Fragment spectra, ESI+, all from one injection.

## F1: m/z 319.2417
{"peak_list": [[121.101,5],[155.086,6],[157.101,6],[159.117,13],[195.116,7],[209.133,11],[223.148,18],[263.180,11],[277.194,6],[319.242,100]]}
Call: Best ion formula, uncertain: C24H31+. Observed at 314 s.
Peak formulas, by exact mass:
  319.242 C24H31+ precursor
  277.194 C21H25+ loss of C3H6
  263.180 C20H23+ loss of C4H8
  223.148 C17H19+ loss of C7H12
  209.133 C16H17+
  195.116 C15H15+
  159.117 C12H15+
  157.101 C12H13+
  155.086 C12H11+
  121.101 C9H13+

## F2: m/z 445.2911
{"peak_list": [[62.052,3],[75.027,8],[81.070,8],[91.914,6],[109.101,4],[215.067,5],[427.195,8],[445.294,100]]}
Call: Best ion formula, uncertain: C25H42NaO5+. Observed at 316 s.

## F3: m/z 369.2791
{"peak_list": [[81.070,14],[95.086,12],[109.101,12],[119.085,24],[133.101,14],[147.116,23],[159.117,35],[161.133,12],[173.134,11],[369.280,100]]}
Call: C25H37O2+; most likely C25H40O4 as [M+H-2H2O]+. No structure assigned. Observed at 317 s.
Peak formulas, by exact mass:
  369.280 C25H37O2+ precursor
  161.133 C12H17+
  159.117 C12H15+
  147.116 C11H15+
  133.101 C10H13+
  119.085 C9H11+
  109.101 C8H13+
  95.086 C7H11+
  81.070 C6H9+

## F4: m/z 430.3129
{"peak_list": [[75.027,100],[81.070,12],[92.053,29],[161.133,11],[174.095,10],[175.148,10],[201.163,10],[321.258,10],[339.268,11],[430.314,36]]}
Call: C27H44NOS+; most likely C27H47NO3S as [M+H-2H2O]+. No structure assigned. This scan alone may not settle the call. Observed at 318 s.
Structure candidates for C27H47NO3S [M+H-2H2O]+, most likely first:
  CSCCNC(=O)CCC(C)C1CCC2C3C(O)CC4CC(O)CCC4(C)C3CCC12C: 17%
  CSCCNC(=O)CCC(C)C1CCC2C3CC(O)C4CC(O)CCC4(C)C3CCC12C (in silico): 8%
  CSCCNC(=O)CCC(C)C1CCC2C3CCC4CC(O)CCC4(C)C3CC(O)C12C: 3%
  other: 72%
Peak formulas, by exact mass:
  430.314 C27H44NOS+ precursor
  339.268 C24H35O+ loss of C3H9NS
  321.258 C24H33+
  201.163 C15H21+
  175.148 C13H19+
  174.095 C8H16NOS+
  161.133 C12H17+
  92.053 C3H10NS+
  81.070 C6H9+
  75.027 C3H7S+

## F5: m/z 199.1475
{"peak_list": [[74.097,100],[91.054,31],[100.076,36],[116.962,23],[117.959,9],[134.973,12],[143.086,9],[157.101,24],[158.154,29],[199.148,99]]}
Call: Best ion formula, uncertain: C15H19+. Much of the strong signal is not assigned to this ion. Observed at 318 s.

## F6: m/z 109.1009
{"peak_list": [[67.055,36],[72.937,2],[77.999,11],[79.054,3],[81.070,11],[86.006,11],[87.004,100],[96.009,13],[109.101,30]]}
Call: Composition C8H13+; not identified further. This scan alone may not settle the call. Much of the strong signal is not assigned to this ion. Observed at 321 s.

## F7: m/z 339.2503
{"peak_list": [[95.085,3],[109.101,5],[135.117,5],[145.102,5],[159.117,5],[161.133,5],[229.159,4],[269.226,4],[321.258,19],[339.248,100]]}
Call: Small ions: 135.117 C10H15+, 109.101 C8H13+, 95.085 C7H11+. Observed at 323 s.

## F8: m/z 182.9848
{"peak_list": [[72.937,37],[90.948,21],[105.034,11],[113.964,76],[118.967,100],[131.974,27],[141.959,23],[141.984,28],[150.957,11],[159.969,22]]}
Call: Reads as inorganic or metal-containing ion. Observed at 324 s.

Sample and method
Source: Rattus norvegicus
Mass spectrometer: Q Exactive
Preparation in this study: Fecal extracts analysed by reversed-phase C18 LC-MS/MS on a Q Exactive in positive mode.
This injection: treatment: prebiotic diet; material: feces
Title: ONR Primary - Rat - fecal
Accession: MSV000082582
